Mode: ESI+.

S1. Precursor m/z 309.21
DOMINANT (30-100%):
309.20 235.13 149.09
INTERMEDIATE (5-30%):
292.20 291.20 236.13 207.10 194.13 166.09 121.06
Ion C16H30NaO4+, likely [M+Na]+ of C16H30O4; structure open. This scan alone may not settle the call. Confidence 0.71. tR 5.6 min.

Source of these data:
Species: Cyanobacteria
Acquired on: maXis
Preparation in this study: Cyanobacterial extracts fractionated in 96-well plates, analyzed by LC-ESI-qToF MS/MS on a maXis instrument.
Run details: method: LC-ESI-qToF MS/MS, maXis
Data set: Cyanobacteria
Accession: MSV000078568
